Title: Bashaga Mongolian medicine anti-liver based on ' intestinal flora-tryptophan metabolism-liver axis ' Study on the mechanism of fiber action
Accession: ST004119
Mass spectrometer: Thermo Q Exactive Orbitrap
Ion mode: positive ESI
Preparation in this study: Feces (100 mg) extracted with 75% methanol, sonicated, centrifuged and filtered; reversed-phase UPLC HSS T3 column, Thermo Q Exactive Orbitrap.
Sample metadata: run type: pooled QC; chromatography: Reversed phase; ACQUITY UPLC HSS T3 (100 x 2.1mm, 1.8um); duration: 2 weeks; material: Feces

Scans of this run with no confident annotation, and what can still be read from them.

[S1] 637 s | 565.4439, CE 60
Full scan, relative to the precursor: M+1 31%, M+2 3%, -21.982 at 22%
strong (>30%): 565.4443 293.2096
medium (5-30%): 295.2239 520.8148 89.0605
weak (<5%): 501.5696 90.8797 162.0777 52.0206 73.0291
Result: By mass alone: 89.0605 C4H9O2+, 73.0291 C3H5O2+.

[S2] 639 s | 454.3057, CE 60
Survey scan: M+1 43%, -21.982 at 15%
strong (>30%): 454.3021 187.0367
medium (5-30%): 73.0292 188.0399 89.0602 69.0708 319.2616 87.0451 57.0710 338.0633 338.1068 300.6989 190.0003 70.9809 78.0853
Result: By mass alone: 89.0602 C4H9O2+, 73.0292 C3H5O2+. Commonly read as 89.0602 (polyethylene glycol unit), though other structures fit.

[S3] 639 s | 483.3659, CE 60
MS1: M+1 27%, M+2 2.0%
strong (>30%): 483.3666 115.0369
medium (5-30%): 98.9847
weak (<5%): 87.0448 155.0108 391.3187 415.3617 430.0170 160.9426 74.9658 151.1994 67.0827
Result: Ion formula probably C26H52NaO6+.
Peak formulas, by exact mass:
m/z 483.3666 precursor
m/z 115.0369 C3H8NaO3+
m/z 87.0448 C4H7O2+

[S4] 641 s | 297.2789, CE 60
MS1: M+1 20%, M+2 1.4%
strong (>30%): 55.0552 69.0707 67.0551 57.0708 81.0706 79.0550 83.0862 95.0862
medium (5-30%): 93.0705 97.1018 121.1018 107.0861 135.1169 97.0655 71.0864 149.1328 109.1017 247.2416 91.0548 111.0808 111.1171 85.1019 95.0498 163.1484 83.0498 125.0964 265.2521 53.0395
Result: Tentatively the lipid FA 18:1 methyl ester (C19H36O2, [M+H]+).
Peak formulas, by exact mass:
m/z 163.1484 C12H19+
m/z 149.1328 C11H17+
m/z 135.1169 C10H15+
m/z 125.0964 C8H13O+
m/z 121.1018 C9H13+
m/z 111.1171 C8H15+
m/z 111.0808 C7H11O+
m/z 109.1017 C8H13+
m/z 107.0861 C8H11+
m/z 97.1018 C7H13+
m/z 97.0655 C6H9O+
m/z 95.0862 C7H11+
m/z 95.0498 C6H7O+
m/z 93.0705 C7H9+
m/z 91.0548 C7H7+
m/z 85.1019 C6H13+
m/z 83.0862 C6H11+
m/z 83.0498 C5H7O+
m/z 81.0706 C6H9+
m/z 79.0550 C6H7+
m/z 71.0864 C5H11+
m/z 69.0707 C5H9+
m/z 67.0551 C5H7+
m/z 57.0708 C4H9+
m/z 55.0552 C4H7+
m/z 53.0395 C4H5+

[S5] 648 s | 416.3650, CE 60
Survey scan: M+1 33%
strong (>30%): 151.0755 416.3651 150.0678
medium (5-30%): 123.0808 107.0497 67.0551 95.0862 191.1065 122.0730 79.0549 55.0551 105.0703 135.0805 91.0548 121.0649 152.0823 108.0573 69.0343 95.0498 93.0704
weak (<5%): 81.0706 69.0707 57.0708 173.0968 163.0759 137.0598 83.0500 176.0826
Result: By mass alone: 152.0823 C7H10N3O+, 123.0808 C8H11O+, 121.0649 C8H9O+, 107.0497 C7H7O+, 105.0703 C8H9+, 95.0862 C7H11+, 95.0498 C6H7O+, 93.0704 C7H9+, 91.0548 C7H7+, 79.0549 C6H7+, 69.0343 C4H5O+, 67.0551 C5H7+.

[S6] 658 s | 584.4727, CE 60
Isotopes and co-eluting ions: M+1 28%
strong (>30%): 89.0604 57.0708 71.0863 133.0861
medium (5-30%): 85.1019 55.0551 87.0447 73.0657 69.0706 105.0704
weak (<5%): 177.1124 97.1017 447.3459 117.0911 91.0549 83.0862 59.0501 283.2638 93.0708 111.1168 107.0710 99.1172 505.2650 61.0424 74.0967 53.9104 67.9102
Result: [M+NH4]+ of C30H62O9; a weak lead is CCCCCCCCCCCCCCOCCOCCOCCOCCOCCOCCOCCOCCO or something close to it.
Chance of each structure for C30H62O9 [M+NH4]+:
CCCCCCCCCCCCCCOCCOCCOCCOCCOCCOCCOCCOCCO (0.60)
something else (0.40)
Peak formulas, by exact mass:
m/z 133.0861 C6H13O3+
m/z 105.0704 C8H9+
m/z 89.0604 C4H9O2+
m/z 87.0447 C4H7O2+
m/z 85.1019 C6H13+
m/z 73.0657 C4H9O+
m/z 71.0863 C5H11+
m/z 69.0706 C5H9+
m/z 57.0708 C4H9+
m/z 55.0551 C4H7+

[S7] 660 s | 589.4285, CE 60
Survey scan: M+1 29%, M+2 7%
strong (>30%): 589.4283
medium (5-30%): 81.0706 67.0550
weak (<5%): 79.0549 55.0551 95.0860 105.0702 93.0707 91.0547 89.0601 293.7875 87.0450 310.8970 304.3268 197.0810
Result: [M+Na]+ of C30H62O9; a weak lead is CCCCCCCCCCCCCCOCCOCCOCCOCCOCCOCCOCCOCCO or something close to it. Class: Organooxygen compounds. Another ion of the same compound would help confirm this.
Peak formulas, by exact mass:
m/z 589.4283 precursor
m/z 197.0810 C10H13O4+
m/z 105.0702 C8H9+
m/z 95.0860 C7H11+
m/z 93.0707 C7H9+
m/z 91.0547 C7H7+
m/z 89.0601 C4H9O2+
m/z 87.0450 C4H7O2+
m/z 81.0706 C6H9+
m/z 79.0549 C6H7+
m/z 67.0550 C5H7+
m/z 55.0551 C4H7+

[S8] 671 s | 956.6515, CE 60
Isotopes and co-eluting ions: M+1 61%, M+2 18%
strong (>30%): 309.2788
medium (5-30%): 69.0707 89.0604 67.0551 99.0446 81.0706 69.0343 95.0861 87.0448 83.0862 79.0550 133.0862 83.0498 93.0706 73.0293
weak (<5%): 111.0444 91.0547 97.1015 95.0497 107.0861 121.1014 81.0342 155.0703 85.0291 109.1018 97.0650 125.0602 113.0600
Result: Ion formula probably C48H94NO17+.

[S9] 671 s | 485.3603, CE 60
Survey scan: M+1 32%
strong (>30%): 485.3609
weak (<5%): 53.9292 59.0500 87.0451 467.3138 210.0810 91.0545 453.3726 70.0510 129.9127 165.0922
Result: By mass alone: 165.0922 C10H13O2+, 91.0545 C7H7+, 87.0451 C4H7O2+. Commonly read as 91.0545 (benzyl or tropylium), though other structures fit.

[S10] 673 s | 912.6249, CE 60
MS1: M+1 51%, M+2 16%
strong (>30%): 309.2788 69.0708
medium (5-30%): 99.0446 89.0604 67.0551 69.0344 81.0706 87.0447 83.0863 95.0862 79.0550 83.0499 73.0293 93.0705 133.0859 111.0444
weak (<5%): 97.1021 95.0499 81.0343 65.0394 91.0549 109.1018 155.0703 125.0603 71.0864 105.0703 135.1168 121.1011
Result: Likely formula C46H86O16 ([M+NH4]+, ion C46H90NO16+).
Peak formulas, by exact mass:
m/z 133.0859 C6H13O3+
m/z 111.0444 C6H7O2+
m/z 99.0446 C5H7O2+
m/z 97.1021 C7H13+
m/z 95.0862 C7H11+
m/z 93.0705 C7H9+
m/z 89.0604 C4H9O2+
m/z 87.0447 C4H7O2+
m/z 83.0863 C6H11+
m/z 83.0499 C5H7O+
m/z 81.0706 C6H9+
m/z 79.0550 C6H7+
m/z 73.0293 C3H5O2+
m/z 69.0708 C5H9+
m/z 69.0344 C4H5O+
m/z 67.0551 C5H7+

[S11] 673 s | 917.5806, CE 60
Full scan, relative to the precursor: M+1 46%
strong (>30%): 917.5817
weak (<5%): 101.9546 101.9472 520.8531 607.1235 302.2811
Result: Ion formula probably C46H86NaO16+. Another ion of the same compound would help confirm this.

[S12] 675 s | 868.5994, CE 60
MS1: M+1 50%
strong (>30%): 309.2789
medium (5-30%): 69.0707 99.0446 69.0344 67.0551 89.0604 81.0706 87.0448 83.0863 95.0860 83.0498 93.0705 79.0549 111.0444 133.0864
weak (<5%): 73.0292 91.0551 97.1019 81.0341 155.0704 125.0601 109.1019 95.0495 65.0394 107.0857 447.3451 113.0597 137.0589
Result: Ion formula probably C44H86NO15+.
Peak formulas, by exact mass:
m/z 133.0864 C6H13O3+
m/z 111.0444 C6H7O2+
m/z 99.0446 C5H7O2+
m/z 97.1019 C7H13+
m/z 95.0860 C7H11+
m/z 93.0705 C7H9+
m/z 91.0551 C7H7+
m/z 89.0604 C4H9O2+
m/z 87.0448 C4H7O2+
m/z 83.0863 C6H11+
m/z 83.0498 C5H7O+
m/z 81.0706 C6H9+
m/z 79.0549 C6H7+
m/z 73.0292 C3H5O2+
m/z 69.0707 C5H9+
m/z 69.0344 C4H5O+
m/z 67.0551 C5H7+

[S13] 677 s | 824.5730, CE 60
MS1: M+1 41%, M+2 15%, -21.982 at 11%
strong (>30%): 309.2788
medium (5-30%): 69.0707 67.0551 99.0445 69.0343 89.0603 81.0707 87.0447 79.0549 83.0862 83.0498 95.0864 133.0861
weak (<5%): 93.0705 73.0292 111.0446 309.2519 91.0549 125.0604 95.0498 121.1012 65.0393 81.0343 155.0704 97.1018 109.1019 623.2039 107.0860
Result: Likely formula C42H78O14 ([M+NH4]+, ion C42H82NO14+).
Peak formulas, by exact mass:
m/z 133.0861 C6H13O3+
m/z 111.0446 C6H7O2+
m/z 99.0445 C5H7O2+
m/z 95.0864 C7H11+
m/z 93.0705 C7H9+
m/z 89.0603 C4H9O2+
m/z 87.0447 C4H7O2+
m/z 83.0862 C6H11+
m/z 83.0498 C5H7O+
m/z 81.0707 C6H9+
m/z 79.0549 C6H7+
m/z 73.0292 C3H5O2+
m/z 69.0707 C5H9+
m/z 69.0343 C4H5O+
m/z 67.0551 C5H7+

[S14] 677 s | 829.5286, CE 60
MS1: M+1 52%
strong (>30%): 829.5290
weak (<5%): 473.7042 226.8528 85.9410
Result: Ion formula probably C42H78NaO14+. Another ion of the same compound would help confirm this.

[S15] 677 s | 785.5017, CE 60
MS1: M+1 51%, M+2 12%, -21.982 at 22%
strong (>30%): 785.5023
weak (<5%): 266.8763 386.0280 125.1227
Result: Ion formula probably C40H74NaO13+. Another ion of the same compound would help confirm this.

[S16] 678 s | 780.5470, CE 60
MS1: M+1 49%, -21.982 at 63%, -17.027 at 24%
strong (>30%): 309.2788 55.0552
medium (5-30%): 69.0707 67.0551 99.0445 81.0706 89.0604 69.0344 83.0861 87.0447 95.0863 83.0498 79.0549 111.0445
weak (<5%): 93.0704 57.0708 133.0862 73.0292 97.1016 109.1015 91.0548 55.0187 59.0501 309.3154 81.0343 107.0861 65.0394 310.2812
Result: Likely formula C40H74O13 ([M+NH4]+, ion C40H78NO13+).
Peak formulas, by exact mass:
m/z 133.0862 C6H13O3+
m/z 111.0445 C6H7O2+
m/z 99.0445 C5H7O2+
m/z 95.0863 C7H11+
m/z 93.0704 C7H9+
m/z 89.0604 C4H9O2+
m/z 87.0447 C4H7O2+
m/z 83.0861 C6H11+
m/z 83.0498 C5H7O+
m/z 81.0706 C6H9+
m/z 79.0549 C6H7+
m/z 73.0292 C3H5O2+
m/z 69.0707 C5H9+
m/z 69.0344 C4H5O+
m/z 67.0551 C5H7+
m/z 57.0708 C4H9+
m/z 55.0552 C4H7+

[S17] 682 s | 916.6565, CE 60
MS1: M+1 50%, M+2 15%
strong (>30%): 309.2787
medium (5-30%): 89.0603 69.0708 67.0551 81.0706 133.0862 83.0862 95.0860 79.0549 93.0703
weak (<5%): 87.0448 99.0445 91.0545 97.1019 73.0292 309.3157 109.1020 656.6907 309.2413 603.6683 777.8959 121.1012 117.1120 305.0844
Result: Ion formula probably C46H94NO16+.

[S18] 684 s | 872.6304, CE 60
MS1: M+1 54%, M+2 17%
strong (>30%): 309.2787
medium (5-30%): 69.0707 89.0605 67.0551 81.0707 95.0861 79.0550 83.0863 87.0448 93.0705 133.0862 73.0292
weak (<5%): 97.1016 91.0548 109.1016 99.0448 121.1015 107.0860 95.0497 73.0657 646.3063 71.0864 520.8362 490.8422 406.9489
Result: Ion formula probably C44H90NO15+.
Chance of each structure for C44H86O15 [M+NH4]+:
CCCCCCCCC=CCCCCCCCC(=O)OCCOCCOCCOCCOCCOCCOCCOCCOCCOCCOCCOCCOCCO (in silico) (0.19)
something else (0.81)
Peak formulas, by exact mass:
m/z 133.0862 C6H13O3+
m/z 109.1016 C8H13+
m/z 99.0448 C5H7O2+
m/z 97.1016 C7H13+
m/z 95.0861 C7H11+
m/z 93.0705 C7H9+
m/z 91.0548 C7H7+
m/z 89.0605 C4H9O2+
m/z 87.0448 C4H7O2+
m/z 83.0863 C6H11+
m/z 81.0707 C6H9+
m/z 79.0550 C6H7+
m/z 73.0292 C3H5O2+
m/z 69.0707 C5H9+
m/z 67.0551 C5H7+

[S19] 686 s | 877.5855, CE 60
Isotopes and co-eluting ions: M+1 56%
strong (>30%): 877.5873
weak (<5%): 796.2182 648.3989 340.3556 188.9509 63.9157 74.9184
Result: Ion formula probably C44H86NaO15+. Another ion of the same compound would help confirm this.
